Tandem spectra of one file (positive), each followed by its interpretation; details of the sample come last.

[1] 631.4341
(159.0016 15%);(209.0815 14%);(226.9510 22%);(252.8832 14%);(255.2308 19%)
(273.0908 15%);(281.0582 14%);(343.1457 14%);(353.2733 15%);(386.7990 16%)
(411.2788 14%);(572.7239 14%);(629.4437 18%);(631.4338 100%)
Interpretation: No confident formula. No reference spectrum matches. It comes off at 462 s.

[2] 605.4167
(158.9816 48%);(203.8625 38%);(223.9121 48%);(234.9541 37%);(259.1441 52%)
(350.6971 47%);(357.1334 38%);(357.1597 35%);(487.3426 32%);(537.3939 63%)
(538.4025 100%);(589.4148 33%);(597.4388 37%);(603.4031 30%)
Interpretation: Tentative composition C30H62NaO10+. Another ion of the same compound would help confirm this. It comes off at 388 s.

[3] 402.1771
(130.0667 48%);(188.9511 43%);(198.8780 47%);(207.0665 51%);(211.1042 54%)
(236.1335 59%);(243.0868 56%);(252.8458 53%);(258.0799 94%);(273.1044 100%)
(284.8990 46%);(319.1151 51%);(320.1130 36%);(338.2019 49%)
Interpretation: Tentatively COc1cccc(-c2nc(C(=O)NCC3CCCO3)cc3c2[nH]c2ccccc23)c1 or a related isomer (C24H23N3O3, [M+H]+). This scan alone may not settle the call. (p = 0.70). It comes off at 332 s.
Peak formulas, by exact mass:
273.1044: C18H13N2O+
130.0667: C9H8N+
Candidates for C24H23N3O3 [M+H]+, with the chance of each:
COc1cccc(-c2[nH]c(C(=O)NCC3CCCO3)cc3c4ccccc4nc2-3)c1: 0.11
COc1ccccc1-c1nc(C(=O)NCC2CCCO2)cc2c1[nH]c1ccccc12: 0.10
COc1ccccc1-c1[nH]c(C(=O)NCC2CCCO2)cc2c3ccccc3nc1-2: 0.07
COc1cccc(-c2nc(C(=O)NCC3CCCO3)cc3c2[nH]c2ccccc23)c1: 0.07
COc1ccc(-c2[nH]c(C(=O)NCC3CCCO3)cc3c4ccccc4nc2-3)cc1: 0.05
something else: 0.60

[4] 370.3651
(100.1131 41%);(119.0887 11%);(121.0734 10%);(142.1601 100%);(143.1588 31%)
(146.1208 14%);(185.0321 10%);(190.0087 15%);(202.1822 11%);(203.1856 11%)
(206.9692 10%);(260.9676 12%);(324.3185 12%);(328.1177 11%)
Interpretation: Tentative composition C23H48NO2+. This scan alone may not settle the call. (p = 0.82). It comes off at 367 s.
Peak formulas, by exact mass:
202.1822: C11H24NO2+
142.1601: C9H20N+
100.1131: C6H14N+

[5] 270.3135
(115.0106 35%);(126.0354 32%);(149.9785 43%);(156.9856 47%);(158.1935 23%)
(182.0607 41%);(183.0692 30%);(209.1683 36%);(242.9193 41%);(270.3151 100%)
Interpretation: Tentative composition C18H40N+. This scan alone may not settle the call. Much of the strong signal is not assigned to this ion. It comes off at 325 s.

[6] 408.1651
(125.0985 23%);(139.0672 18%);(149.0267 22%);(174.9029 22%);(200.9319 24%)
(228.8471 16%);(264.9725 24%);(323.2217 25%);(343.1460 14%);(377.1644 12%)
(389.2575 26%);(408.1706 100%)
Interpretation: Tentative composition C24H23N3NaO2+. Another ion of the same compound would help confirm this. Much of the strong signal is not assigned to this ion. It comes off at 343 s.

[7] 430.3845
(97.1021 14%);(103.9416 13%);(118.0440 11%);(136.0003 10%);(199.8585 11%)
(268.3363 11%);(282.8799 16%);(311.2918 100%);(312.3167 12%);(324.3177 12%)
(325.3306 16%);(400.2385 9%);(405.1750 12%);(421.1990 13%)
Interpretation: Tentative composition C25H52NO4+. This scan alone may not settle the call. It comes off at 379 s.

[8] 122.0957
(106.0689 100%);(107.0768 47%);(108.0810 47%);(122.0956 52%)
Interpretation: The ion is C8H12N+. This scan alone may not settle the call. Much of the strong signal is not assigned to this ion. It comes off at 446 s.

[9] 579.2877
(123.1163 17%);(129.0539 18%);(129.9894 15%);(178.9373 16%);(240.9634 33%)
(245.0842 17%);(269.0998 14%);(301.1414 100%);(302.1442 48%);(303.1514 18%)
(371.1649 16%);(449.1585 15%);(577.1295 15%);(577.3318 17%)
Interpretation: Tentative composition C32H44NaO8+. This scan alone may not settle the call. It comes off at 377 s.

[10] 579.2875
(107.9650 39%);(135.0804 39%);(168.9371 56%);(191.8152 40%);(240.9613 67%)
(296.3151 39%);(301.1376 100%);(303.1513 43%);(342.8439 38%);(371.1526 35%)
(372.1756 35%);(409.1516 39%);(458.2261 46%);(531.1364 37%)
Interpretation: Tentative composition C32H44NaO8+. This scan alone may not settle the call. Much of the strong signal is not assigned to this ion. It comes off at 379 s.

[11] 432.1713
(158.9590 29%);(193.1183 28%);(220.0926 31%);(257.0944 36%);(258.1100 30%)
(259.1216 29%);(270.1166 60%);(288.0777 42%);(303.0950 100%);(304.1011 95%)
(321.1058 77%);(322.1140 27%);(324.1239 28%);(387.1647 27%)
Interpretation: Precursor loses C6H10O5 to 270.1166. No confident formula. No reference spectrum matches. It comes off at 359 s.

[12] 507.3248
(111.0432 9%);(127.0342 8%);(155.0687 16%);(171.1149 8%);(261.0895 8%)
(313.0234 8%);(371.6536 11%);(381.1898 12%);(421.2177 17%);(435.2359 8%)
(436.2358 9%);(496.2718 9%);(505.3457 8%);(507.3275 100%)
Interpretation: Tentative composition C29H47O7+. This scan alone may not settle the call. It comes off at 380 s.

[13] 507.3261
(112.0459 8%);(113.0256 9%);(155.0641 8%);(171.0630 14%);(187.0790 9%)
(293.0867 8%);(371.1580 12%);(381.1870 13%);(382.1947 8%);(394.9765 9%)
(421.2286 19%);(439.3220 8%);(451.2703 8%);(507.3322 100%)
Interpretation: Tentative composition C29H47O7+. This scan alone may not settle the call. It comes off at 381 s.

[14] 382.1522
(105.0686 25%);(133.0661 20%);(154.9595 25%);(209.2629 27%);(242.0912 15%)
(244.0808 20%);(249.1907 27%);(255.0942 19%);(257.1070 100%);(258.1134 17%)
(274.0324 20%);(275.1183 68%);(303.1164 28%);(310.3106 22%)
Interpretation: Tentative composition C24H20N3O2+. (p = 0.51). It comes off at 359 s.
Peak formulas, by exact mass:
275.1183: C18H15N2O+
257.1070: C18H13N2+
255.0942: C18H11N2+
242.0912: C13H12N3O2+
133.0661: C9H9O+
105.0686: C8H9+
Candidates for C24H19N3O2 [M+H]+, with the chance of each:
Cc1ccc(-c2nc(C(=O)NCc3ccco3)cc3c2[nH]c2ccccc23)cc1: 0.16
something else: 0.84

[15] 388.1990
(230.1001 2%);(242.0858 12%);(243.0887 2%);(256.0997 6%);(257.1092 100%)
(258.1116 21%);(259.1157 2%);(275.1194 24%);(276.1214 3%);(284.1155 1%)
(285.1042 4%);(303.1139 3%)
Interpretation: Tentatively Cc1ccc(-c2nc(C(=O)NCCCCCO)cc3c2[nH]c2ccccc23)cc1 or a related isomer (C24H25N3O2, [M+H]+). (p = 0.51). It comes off at 340 s.
Peak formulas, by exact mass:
275.1194: C18H15N2O+
257.1092: C18H13N2+
Candidates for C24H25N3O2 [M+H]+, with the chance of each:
Cc1ccc(-c2nc(C(=O)NCCCCCO)cc3c2[nH]c2ccccc23)cc1: 0.37
something else: 0.63

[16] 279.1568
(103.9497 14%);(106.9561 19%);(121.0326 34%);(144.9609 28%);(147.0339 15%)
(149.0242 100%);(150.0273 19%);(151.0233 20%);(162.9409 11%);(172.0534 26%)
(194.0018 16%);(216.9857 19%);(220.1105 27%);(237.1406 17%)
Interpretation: Likely formula C16H22O4 ([M+H]+, ion C16H23O4+). Much of the strong signal is not assigned to this ion. It comes off at 378 s.

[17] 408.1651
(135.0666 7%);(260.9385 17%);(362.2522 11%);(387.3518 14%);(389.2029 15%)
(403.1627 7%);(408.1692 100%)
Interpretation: The ion is C24H23N3NaO2+. Another ion of the same compound would help confirm this. It comes off at 346 s.

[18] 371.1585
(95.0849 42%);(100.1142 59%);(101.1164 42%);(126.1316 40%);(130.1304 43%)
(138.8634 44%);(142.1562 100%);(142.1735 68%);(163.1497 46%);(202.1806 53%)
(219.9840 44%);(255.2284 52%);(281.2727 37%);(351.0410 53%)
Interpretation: Small ions: 163.1497 C12H19+, 100.1142 C6H14N+. No confident formula. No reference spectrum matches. It comes off at 369 s.

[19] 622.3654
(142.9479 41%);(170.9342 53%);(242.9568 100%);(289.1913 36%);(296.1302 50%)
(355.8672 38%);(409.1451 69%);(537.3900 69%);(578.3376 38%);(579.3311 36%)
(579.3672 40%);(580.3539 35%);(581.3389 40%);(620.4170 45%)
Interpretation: Precursor loses C2H2O to 580.3539, HNCO to 579.3672. No confident formula. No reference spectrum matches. It comes off at 410 s.

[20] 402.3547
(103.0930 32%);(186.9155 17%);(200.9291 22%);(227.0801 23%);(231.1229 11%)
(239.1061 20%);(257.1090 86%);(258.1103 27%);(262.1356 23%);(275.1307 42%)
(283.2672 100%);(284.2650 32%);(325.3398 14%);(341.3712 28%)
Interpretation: Tentative composition C23H48NO4+. This scan alone may not settle the call. Much of the strong signal is not assigned to this ion. It comes off at 353 s.

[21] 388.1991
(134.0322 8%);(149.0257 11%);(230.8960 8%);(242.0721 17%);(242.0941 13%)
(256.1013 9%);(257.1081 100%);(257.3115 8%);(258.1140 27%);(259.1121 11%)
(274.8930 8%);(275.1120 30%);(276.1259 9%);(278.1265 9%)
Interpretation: Likely formula C24H25N3O2 ([M+H]+, ion C24H26N3O2+). This scan alone may not settle the call. (p = 0.80). It comes off at 341 s.
Peak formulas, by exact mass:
278.1265: C17H16N3O+
257.1081: C18H13N2+
242.0941: C13H12N3O2+
Candidates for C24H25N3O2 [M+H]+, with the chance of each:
Cc1ccc(-c2nc(C(=O)NCCCCCO)cc3c2[nH]c2ccccc23)cc1: 0.26
something else: 0.74

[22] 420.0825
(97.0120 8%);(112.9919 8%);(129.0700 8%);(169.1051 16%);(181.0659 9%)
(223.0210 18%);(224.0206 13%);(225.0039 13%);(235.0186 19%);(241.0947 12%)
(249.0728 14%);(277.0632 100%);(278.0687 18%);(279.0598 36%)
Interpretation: Formula candidates: C16H17F3N3O5S+ 0.46. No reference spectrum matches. It comes off at 336 s.

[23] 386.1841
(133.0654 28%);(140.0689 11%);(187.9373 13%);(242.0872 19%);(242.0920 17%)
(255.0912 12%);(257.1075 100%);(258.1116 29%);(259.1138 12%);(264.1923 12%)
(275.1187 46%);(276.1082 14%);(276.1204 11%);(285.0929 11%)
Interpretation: Tentatively Cc1ccc(-c2nc(C(=O)NCC3CCCO3)cc3c2[nH]c2ccccc23)cc1 or a related isomer (C24H23N3O2, [M+H]+). (p = 0.58). It comes off at 361 s.
Peak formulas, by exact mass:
285.0929: C20H13O2+
275.1187: C18H15N2O+
257.1075: C18H13N2+
255.0912: C18H11N2+
242.0920: C13H12N3O2+
133.0654: C9H9O+
Candidates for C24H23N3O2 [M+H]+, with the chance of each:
Cc1ccccc1-c1nc(C(=O)NCC2CCCO2)cc2c1[nH]c1ccccc12: 0.22
Cc1ccc(-c2nc(C(=O)NCC3CCCO3)cc3c2[nH]c2ccccc23)cc1: 0.20
Cc1ccc(-c2[nH]c(C(=O)NCC3CCCO3)cc3c4ccccc4nc2-3)cc1: 0.12
Cc1ccccc1-c1[nH]c(C(=O)NCC2CCCO2)cc2c3ccccc3nc1-2: 0.07
something else: 0.39

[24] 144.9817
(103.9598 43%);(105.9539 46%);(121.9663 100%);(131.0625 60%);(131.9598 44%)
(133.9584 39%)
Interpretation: Likely inorganic or metal-containing ion. (p = 0.80). It comes off at 453 s.

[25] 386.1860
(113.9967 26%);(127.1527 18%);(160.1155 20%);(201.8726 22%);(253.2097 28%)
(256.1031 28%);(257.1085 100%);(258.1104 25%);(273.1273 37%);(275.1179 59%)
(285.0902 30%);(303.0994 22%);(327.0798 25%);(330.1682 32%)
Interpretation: Likely formula C24H23N3O2 ([M+H]+, ion C24H24N3O2+). (p = 0.70). It comes off at 380 s.
Peak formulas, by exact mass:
285.0902: C20H13O2+
275.1179: C18H15N2O+
273.1273: C20H17O+
257.1085: C18H13N2+
Candidates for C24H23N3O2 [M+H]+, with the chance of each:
Cc1ccccc1-c1nc(C(=O)NCC2CCCO2)cc2c1[nH]c1ccccc12: 0.30
Cc1ccc(-c2[nH]c(C(=O)NCC3CCCO3)cc3c4ccccc4nc2-3)cc1: 0.19
Cc1ccccc1-c1[nH]c(C(=O)NCC2CCCO2)cc2c3ccccc3nc1-2: 0.09
Cc1ccc(-c2nc(C(=O)NCC3CCCO3)cc3c2[nH]c2ccccc23)cc1: 0.05
something else: 0.37

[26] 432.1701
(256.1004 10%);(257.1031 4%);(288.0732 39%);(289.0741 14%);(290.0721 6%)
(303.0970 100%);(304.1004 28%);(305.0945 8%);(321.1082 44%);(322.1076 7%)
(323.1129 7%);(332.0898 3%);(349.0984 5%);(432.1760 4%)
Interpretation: No confident formula. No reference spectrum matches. It comes off at 361 s.

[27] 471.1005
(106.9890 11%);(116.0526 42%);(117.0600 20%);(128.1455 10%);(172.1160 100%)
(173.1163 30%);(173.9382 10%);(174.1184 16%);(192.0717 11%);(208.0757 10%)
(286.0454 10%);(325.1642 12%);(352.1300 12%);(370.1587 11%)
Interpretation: Small ions: 128.1455 C8H18N+. No confident formula. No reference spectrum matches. It comes off at 463 s.

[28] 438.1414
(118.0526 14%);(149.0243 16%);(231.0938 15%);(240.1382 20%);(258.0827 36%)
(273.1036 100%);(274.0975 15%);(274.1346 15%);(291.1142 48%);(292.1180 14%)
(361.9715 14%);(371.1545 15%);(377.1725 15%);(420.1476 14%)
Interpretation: Precursor loses C6H12O6 to 258.0827. No confident formula. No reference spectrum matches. It comes off at 373 s.

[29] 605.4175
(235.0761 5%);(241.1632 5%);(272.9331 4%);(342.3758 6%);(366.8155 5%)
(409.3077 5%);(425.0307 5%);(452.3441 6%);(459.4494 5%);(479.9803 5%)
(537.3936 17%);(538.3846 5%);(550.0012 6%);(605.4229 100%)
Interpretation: Tentative composition C30H62NaO10+. Another ion of the same compound would help confirm this. It comes off at 387 s.

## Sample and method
Mass spectrometer: maXis
Method: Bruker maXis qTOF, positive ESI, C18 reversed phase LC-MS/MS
Run type: standard
Material: natural product library compound MLS001146633
Title: NIH Natural Products Library
Repository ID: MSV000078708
